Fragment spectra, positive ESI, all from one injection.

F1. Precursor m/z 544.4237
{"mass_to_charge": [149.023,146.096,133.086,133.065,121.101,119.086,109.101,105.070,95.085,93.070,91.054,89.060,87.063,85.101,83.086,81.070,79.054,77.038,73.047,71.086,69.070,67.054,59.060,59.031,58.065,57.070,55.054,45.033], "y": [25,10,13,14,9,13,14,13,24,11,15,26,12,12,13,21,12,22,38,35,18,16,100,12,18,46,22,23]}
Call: Small ions: 149.023 C8H5O3+, 146.096 C10H12N+, 133.086 C6H13O3+, 121.101 C9H13+, 119.086 C9H11+, 109.101 C8H13+, 105.070 C8H9+, 95.085 C7H11+, 93.070 C7H9+, 91.054 C7H7+, 89.060 C4H9O2+, 85.101 C6H13+, 83.086 C6H11+, 81.070 C6H9+, 79.054 C6H7+, 77.038 C6H5+, 71.086 C5H11+, 69.070 C5H9+, 67.054 C5H7+, 59.060 C2H7N2+, 58.065 C3H8N+, 57.070 C4H9+, 55.054 C4H7+, 45.033 C2H5O+. Eluted at 13.8 min.

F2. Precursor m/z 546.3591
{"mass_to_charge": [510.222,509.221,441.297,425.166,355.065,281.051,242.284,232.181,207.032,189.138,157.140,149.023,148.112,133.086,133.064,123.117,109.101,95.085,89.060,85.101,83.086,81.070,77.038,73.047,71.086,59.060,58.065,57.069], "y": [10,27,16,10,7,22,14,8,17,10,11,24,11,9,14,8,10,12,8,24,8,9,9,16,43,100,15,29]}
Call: Small ions: 148.112 C10H14N+, 133.086 C6H13O3+, 123.117 C9H15+, 109.101 C8H13+, 95.085 C7H11+, 89.060 C4H9O2+, 85.101 C6H13+, 83.086 C6H11+, 81.070 C6H9+, 77.038 C6H5+, 71.086 C5H11+, 59.060 C2H7N2+, 58.065 C3H8N+, 57.069 C4H9+. Eluted at 13.8 min.

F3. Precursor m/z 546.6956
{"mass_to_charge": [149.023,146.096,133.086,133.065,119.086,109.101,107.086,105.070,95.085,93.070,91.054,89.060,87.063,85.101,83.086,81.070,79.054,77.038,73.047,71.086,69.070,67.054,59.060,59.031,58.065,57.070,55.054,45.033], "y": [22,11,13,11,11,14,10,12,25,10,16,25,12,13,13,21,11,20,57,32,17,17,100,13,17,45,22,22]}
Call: Small ions: 146.096 C10H12N+, 133.086 C6H13O3+, 119.086 C9H11+, 109.101 C8H13+, 107.086 C8H11+, 105.070 C8H9+, 95.085 C7H11+, 93.070 C7H9+, 91.054 C7H7+, 89.060 C4H9O2+, 85.101 C6H13+, 83.086 C6H11+, 81.070 C6H9+, 79.054 C6H7+, 77.038 C6H5+, 71.086 C5H11+, 69.070 C5H9+, 67.054 C5H7+, 59.060 C2H7N2+, 58.065 C3H8N+, 57.070 C4H9+, 55.054 C4H7+. Eluted at 13.8 min.

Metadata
Study organism: Water
Study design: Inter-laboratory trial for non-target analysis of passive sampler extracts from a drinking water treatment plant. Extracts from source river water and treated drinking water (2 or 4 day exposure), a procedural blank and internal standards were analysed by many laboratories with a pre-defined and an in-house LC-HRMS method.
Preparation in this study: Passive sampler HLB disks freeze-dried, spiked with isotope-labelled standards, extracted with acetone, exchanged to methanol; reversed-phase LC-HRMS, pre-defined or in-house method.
Material: drinking water passive sampler extract
Method: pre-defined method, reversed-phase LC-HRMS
